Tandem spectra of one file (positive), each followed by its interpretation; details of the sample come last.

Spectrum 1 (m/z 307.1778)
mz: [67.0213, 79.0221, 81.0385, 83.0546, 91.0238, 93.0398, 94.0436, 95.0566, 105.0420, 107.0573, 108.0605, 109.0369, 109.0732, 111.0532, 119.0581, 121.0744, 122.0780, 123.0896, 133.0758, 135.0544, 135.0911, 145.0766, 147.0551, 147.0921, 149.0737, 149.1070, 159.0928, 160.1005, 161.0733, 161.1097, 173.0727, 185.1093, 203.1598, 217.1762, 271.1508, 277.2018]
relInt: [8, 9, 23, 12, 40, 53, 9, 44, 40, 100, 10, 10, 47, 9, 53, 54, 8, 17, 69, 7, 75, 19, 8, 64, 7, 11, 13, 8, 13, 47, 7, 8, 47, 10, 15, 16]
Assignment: Small ions: 149.1070 C9H13N2+, 147.0921 C9H11N2+, 135.0911 C8H11N2+, 133.0758 C8H9N2+. Formula: undetermined. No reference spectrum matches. It comes off at 280 s.

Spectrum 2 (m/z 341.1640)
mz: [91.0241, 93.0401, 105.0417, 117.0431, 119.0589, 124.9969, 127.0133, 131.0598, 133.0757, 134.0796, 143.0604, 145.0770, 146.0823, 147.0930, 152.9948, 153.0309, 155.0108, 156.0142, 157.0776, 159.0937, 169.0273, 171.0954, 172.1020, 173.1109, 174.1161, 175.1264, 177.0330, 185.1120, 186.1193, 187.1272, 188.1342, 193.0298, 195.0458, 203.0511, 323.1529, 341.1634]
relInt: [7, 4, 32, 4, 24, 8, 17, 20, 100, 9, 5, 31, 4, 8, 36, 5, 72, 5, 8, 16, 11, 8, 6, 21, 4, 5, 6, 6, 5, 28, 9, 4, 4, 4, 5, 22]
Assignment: Small ions: 133.0757 C8H9N2+, 131.0598 C8H7N2+. Formula: undetermined. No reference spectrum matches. It comes off at 295 s.

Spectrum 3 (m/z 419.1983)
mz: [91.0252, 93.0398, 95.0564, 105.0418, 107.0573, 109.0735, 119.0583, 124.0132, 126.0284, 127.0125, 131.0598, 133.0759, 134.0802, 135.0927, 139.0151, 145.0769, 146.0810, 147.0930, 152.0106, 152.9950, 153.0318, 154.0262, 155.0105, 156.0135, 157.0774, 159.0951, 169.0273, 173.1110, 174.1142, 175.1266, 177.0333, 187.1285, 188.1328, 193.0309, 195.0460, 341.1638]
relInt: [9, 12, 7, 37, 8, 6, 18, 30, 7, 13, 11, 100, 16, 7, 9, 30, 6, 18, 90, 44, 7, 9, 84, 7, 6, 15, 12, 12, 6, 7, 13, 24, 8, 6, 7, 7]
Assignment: Small ions: 133.0759 C8H9N2+, 131.0598 C8H7N2+. Formula: undetermined. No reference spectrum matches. It comes off at 271 s.

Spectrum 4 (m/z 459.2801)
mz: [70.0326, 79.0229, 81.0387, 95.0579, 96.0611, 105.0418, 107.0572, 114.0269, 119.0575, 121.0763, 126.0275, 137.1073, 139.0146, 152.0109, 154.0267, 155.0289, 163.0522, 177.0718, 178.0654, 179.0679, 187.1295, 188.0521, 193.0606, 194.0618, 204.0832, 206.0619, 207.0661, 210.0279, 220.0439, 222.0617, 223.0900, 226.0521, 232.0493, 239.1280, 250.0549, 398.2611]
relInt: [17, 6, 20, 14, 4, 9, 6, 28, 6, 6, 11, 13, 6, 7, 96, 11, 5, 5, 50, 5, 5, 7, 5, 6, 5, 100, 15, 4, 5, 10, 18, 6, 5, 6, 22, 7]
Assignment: Small ions: 137.1073 C8H13N2+, 121.0763 C7H9N2+. Formula: undetermined. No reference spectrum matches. It comes off at 276 s.

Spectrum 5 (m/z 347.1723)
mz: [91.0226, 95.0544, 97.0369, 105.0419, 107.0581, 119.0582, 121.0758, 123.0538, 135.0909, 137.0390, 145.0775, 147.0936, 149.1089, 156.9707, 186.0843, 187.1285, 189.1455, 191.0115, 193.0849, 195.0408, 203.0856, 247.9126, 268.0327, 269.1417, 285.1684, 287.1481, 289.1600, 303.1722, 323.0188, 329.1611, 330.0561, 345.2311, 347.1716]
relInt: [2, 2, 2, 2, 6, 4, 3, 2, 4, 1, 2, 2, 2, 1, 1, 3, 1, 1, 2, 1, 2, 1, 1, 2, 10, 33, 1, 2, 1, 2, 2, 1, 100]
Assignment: Small ions: 135.0909 C8H11N2+, 121.0758 C7H9N2+. Formula: undetermined. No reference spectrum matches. It comes off at 266 s.

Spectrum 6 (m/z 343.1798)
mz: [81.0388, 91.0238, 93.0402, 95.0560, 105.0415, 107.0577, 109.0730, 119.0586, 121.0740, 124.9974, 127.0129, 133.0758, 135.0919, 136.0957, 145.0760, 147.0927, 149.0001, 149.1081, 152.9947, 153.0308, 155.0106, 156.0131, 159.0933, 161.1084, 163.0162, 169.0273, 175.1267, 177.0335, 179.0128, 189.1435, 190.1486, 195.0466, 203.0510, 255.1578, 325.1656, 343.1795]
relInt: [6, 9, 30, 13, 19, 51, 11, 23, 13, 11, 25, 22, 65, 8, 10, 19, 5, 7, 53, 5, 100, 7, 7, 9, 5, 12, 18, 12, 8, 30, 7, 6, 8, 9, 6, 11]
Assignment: Small ions: 145.0760 C9H9N2+, 135.0919 C8H11N2+, 133.0758 C8H9N2+. Formula: undetermined. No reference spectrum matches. It comes off at 280 s.

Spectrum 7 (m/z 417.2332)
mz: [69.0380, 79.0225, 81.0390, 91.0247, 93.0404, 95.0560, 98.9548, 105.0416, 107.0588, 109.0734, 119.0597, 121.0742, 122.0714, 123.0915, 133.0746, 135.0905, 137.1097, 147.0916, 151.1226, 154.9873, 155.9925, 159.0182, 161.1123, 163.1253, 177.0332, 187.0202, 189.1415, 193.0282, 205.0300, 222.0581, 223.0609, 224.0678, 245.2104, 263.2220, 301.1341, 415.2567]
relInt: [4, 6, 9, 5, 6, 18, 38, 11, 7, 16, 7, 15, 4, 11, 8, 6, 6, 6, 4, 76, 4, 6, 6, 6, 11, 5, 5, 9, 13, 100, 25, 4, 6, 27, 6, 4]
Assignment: Small ions: 147.0916 C9H11N2+, 123.0915 C7H11N2+, 119.0597 C7H7N2+. Formula: undetermined. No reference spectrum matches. It comes off at 305 s.

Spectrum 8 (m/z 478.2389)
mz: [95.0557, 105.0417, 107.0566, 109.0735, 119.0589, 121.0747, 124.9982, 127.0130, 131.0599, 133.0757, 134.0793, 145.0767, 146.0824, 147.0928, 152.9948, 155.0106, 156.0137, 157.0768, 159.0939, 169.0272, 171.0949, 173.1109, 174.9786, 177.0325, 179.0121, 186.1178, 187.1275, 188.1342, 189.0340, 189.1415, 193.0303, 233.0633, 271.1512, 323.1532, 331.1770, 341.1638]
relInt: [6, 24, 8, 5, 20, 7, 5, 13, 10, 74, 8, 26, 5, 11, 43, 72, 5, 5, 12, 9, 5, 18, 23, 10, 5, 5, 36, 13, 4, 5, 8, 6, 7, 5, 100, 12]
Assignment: Small ions: 133.0757 C8H9N2+, 131.0599 C8H7N2+. Formula: undetermined. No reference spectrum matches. It comes off at 297 s.

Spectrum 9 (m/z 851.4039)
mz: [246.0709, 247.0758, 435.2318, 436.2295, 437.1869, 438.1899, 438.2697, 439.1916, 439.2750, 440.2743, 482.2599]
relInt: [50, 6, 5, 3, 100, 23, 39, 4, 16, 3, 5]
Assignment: Ion formula probably C48H60NaO12+. A better scan would help confirm this. It comes off at 274 s.
Peak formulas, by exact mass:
  437.1869 C31H26NaO+
Ranked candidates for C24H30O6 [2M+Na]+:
  Eplerenone, COC(=O)C1CC2=CC(=O)CCC2(C)C23OC2CC2(C)C(CCC24CCC(=O)O4)C13 (30%)
  not listed (70%)

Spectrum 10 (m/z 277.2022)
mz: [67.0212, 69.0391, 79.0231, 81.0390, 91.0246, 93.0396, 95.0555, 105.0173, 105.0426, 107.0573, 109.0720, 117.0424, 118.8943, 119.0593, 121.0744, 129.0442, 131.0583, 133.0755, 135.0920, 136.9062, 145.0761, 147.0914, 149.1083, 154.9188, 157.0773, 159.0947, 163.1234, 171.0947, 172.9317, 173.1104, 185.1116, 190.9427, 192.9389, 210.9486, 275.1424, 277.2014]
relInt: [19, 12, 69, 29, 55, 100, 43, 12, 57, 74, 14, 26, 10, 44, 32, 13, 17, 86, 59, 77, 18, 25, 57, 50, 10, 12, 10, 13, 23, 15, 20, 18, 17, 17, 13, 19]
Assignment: Small ions: 163.1234 C10H15N2+, 147.0914 C9H11N2+, 145.0761 C9H9N2+, 135.0920 C8H11N2+, 133.0755 C8H9N2+. Formula: undetermined. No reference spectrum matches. It comes off at 285 s.

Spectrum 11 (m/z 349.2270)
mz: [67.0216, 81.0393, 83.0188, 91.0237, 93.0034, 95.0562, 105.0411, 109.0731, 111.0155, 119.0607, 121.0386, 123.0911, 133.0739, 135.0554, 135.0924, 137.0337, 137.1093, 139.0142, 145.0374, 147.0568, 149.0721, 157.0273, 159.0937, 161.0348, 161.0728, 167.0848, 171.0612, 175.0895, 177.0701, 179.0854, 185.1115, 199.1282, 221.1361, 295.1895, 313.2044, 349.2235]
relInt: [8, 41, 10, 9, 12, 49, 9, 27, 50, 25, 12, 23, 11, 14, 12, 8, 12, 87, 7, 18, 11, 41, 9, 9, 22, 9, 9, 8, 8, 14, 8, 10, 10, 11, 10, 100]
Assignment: Mass differences fit 2 H2O to 313.2044. Small ions: 123.0911 C7H11N2+, 119.0607 C7H7N2+. Formula: undetermined. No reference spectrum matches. It comes off at 296 s.

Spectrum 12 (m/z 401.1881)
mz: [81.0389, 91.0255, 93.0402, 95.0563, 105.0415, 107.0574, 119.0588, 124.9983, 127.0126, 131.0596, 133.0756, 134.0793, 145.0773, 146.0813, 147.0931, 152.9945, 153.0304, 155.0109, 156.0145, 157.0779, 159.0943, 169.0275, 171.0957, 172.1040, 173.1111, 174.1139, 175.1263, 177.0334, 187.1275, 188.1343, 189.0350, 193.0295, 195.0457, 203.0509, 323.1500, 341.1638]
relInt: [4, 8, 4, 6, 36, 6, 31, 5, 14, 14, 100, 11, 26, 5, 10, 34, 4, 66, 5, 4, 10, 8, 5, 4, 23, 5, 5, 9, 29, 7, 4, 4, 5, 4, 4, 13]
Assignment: Small ions: 133.0756 C8H9N2+, 131.0596 C8H7N2+. Formula: undetermined. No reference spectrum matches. It comes off at 297 s.

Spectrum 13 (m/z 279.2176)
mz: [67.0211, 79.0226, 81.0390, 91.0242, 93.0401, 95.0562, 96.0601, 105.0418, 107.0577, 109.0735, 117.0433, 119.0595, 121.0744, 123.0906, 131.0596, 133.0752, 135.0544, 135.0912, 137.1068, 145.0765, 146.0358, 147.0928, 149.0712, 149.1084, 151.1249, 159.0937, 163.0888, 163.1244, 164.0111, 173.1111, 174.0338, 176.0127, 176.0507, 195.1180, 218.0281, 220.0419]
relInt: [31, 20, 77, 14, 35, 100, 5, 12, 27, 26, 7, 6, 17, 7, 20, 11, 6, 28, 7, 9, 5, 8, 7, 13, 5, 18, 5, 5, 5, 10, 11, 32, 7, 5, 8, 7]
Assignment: Small ions: 137.1068 C8H13N2+, 135.0912 C8H11N2+, 133.0752 C8H9N2+, 119.0595 C7H7N2+. Formula: undetermined. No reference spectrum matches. It comes off at 303 s.

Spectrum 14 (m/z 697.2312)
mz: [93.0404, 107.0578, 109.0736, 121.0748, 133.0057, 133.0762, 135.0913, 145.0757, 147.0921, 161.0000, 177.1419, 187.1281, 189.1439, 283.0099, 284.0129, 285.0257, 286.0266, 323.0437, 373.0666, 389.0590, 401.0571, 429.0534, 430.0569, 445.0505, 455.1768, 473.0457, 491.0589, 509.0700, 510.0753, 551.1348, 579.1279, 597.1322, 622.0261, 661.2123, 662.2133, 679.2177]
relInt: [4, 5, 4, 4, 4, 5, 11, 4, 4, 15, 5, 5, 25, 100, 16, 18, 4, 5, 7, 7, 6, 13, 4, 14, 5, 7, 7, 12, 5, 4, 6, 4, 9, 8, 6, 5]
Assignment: Small ions: 135.0913 C8H11N2+, 133.0762 C8H9N2+. Formula: undetermined. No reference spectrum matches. It comes off at 277 s.

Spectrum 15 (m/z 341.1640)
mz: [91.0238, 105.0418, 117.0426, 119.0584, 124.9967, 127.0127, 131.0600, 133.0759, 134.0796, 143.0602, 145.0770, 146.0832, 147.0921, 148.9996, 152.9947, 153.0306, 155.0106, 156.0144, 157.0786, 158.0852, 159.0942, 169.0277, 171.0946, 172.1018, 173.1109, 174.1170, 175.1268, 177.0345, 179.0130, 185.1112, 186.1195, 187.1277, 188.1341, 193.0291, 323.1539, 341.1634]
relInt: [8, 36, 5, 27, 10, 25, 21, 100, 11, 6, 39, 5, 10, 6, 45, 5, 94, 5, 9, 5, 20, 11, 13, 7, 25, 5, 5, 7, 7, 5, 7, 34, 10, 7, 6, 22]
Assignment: Small ions: 147.0921 C9H11N2+, 143.0602 C9H7N2+, 133.0759 C8H9N2+, 131.0600 C8H7N2+. Formula: undetermined. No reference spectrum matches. It comes off at 268 s.

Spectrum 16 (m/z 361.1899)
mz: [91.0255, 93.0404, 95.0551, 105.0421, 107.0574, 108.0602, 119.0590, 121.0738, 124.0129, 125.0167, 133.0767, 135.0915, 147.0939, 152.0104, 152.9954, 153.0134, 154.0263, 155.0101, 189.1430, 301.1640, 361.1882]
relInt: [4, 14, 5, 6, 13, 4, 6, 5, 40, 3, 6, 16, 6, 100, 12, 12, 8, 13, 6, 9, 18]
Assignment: Ion formula probably C21H26N2NaO2+. It comes off at 282 s.
Peak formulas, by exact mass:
  105.0421 C4H6N2Na+
  107.0574 C4H8N2Na+
  121.0738 C5H10N2Na+
  133.0767 C8H9N2+
  135.0915 C8H11N2+
  154.0263 C8H5NNaO+
  361.1882 C21H26N2NaO2+ (precursor)

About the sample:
Organism listed for the study: Several mushrooms species
Instrument: impact HD
This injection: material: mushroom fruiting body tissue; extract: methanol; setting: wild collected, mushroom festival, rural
Title: Mount Pisgah Mushrooms 2019 Samples
